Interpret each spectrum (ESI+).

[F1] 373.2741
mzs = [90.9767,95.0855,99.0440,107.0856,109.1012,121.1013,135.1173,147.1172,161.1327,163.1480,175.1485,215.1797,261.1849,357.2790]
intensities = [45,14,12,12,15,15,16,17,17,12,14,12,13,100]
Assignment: The ion is C24H37O3+. Class: Steroids and steroid derivatives. Observed at 275 s.
Chance of each structure: CC12CCC(O)CC1CCC1C2CCC2(C)C(C3=COC(=O)CC3)CCC12 as [M+H]+, p=0.06; 12alpha-hydroxy-3-oxo-5beta-cholan-24-oate, CC(CCC(=O)O)C1CCC2C3CCC4CC(=O)CCC4(C)C3CC(O)C12C as [M+H-H2O]+, p=0.05; CC12CCC(O)CC1CCC1C2CCC2(C)C(C3=CC(=O)OC3)CCC12C as [M+H]+, p=0.03; none of these, p=0.86

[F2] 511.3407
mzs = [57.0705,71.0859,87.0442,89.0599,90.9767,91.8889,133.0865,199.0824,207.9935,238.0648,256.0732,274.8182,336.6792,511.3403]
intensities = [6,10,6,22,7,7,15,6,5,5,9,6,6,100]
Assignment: By mass alone: 133.0865 C6H13O3+, 89.0599 C4H9O2+, 87.0442 C4H7O2+, 71.0859 C5H11+. Formula: undetermined. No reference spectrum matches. Observed at 329 s.

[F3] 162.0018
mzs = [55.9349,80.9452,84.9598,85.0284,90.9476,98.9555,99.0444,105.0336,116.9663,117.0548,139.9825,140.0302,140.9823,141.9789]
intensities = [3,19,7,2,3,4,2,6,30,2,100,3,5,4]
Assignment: Reads as inorganic or metal-containing ion. Observed at 583 s.

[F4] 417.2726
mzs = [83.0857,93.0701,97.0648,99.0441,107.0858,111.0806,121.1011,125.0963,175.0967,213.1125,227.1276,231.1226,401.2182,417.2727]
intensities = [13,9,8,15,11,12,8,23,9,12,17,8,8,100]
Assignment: Ion formula probably C22H38N2NaO4+. This ion alone may not settle the call. Observed at 231 s.

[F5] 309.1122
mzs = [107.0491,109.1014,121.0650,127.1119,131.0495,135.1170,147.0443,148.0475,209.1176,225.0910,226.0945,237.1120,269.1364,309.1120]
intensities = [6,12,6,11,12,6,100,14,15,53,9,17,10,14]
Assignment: C19H17O4+; most likely C19H16O4 as [M+H]+. No structure assigned. A better scan would help confirm this. Observed at 274 s.
Chance of each structure for C19H16O4 [M+H]+: Bisdemethoxycurcumin, O=C(C=Cc1ccc(O)cc1)CC(=O)C=Cc1ccc(O)cc1, p=0.21; 5-hydroxy-1,7-bis(2-hydroxyphenyl)hepta-1,4,6-trien-3-one, O=C(C=Cc1ccccc1O)C=C(O)C=Cc1ccccc1O, p=0.05; none of these, p=0.74

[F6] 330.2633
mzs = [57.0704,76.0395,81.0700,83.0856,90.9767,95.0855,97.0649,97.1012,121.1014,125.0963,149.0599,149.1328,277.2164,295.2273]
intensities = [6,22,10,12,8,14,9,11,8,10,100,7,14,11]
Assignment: Neutral losses: H2O + NH3 to 295.2273. C18H36NO4+; most likely C18H35NO4 as [M+H]+. No structure assigned. Class: Carboxylic acids and derivatives. Observed at 335 s.
Chance of each structure for C18H35NO4 [M+H]+: 3-hydroxyhexadecanoyl glycine, CCCCCCCCCCCCCC(O)CC(=O)NCC(=O)O, p=0.28; none of these, p=0.72
